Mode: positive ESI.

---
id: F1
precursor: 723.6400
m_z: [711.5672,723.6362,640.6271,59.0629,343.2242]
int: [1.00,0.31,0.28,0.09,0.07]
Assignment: Tentative composition C47H83N2O3+. This ion alone may not settle the call. Much of the strong signal is not assigned to this ion. Retention 552 s.

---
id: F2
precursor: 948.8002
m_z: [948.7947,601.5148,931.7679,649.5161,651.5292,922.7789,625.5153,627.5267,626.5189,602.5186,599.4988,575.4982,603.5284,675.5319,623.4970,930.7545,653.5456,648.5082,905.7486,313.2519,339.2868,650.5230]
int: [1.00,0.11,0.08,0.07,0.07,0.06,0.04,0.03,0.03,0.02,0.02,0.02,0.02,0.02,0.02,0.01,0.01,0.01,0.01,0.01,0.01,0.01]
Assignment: Composition C61H106NO6+; not identified further. Retention 615 s.

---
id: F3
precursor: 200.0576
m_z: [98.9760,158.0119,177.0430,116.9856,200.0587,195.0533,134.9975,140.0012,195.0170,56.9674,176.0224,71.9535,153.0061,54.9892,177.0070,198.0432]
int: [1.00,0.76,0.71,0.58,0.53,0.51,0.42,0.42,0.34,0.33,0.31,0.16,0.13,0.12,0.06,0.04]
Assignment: Probably not a sample metabolite as such: calcium adduct ion, CaC7H14NO3+. Confidence 0.80. Retention 1082 s.

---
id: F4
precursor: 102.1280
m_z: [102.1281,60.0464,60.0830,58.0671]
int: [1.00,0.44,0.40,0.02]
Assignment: Tentative composition C6H16N+. Retention 572 s.

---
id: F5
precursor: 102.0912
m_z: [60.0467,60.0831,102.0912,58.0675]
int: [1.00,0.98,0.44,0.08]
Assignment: Tentative composition C5H12NO+. Retention 1024 s.

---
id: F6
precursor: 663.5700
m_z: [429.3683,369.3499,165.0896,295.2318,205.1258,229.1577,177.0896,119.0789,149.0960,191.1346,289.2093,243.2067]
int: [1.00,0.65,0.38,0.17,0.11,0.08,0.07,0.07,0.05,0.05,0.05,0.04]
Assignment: Composition C45H75O3+; not identified further. A better scan would help confirm this. Much of the strong signal is not assigned to this ion. Retention 590 s.

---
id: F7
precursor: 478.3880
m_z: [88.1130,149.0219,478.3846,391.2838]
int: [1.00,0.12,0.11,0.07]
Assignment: Tentative composition C29H52NO4+. Confidence 0.50. Retention 588 s.
Annotated peaks: 88.1130: C5H14N+; 391.2838: C24H39O4+; 478.3846: C29H52NO4+ precursor

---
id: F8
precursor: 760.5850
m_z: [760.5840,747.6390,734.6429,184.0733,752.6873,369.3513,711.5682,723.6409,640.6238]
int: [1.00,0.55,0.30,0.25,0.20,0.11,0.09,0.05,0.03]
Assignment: Composition C42H83NO8P+; not identified further. A better scan would help confirm this. Retention 553 s.

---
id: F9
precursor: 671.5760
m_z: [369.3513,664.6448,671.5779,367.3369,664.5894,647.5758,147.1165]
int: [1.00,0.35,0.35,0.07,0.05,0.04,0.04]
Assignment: A weak lead: CE 20:5, C47H74O2, [M+H]+. Confidence 0.61. Retention 562 s.
Annotated peaks: 147.1165: C11H15+; 367.3369: C27H43+; 369.3513: C27H45+; 671.5779: C47H75O2+ precursor

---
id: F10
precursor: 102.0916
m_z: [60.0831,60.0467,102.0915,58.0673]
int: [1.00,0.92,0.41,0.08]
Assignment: Tentative composition C5H12NO+. Retention 1041 s.

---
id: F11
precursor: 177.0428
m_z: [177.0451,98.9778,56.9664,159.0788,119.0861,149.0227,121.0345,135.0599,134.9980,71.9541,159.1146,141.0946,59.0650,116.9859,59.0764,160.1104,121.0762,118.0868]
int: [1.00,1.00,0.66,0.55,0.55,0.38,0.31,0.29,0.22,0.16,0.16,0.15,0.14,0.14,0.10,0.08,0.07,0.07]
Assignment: No confident match or formula. Retention 1098 s.

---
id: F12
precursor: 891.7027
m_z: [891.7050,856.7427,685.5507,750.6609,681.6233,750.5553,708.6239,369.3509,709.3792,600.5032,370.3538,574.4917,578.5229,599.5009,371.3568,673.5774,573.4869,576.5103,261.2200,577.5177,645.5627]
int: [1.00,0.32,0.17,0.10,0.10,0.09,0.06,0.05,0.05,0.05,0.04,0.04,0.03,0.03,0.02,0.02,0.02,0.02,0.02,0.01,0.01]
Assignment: Tentative composition C55H96NaO7+. This ion alone may not settle the call. Retention 551 s.

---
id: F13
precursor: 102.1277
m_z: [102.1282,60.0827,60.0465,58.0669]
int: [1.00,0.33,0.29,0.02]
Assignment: Tentative composition C6H16N+. Retention 678 s.

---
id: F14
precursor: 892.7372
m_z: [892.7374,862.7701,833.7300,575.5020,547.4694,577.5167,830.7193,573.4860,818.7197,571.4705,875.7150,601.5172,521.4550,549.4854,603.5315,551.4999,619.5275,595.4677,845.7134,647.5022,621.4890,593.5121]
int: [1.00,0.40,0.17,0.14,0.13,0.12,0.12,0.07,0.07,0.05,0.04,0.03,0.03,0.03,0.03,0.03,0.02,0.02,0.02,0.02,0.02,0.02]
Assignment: Tentative composition C57H98NO6+. Confidence 0.89. Retention 594 s.
Annotated peaks: 521.4550: C33H61O4+; 547.4694: C35H63O4+; 549.4854: C35H65O4+; 551.4999: C35H67O4+; 571.4705: C37H63O4+; 573.4860: C37H65O4+; 575.5020: C37H67O4+; 577.5167: C37H69O4+; 593.5121: C37H69O5+; 595.4677: C39H63O4+; 601.5172: C39H69O4+; 603.5315: C39H71O4+; 619.5275: C39H71O5+; 621.4890: C41H65O4+; 647.5022: C43H67O4+; 833.7300: C55H95NO4+•; 875.7150: C57H95O6+; 892.7374: C57H98NO6+ precursor

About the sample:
Species: Homo sapiens
Study design: Human plasma lipidomics after dietary interventions: a saturated versus monounsaturated fat diet for 4 weeks, or overfeeding for 2 weeks. Runs are mostly individual plasma samples plus reference pooled samples.
This injection: material: plasma
Dataset: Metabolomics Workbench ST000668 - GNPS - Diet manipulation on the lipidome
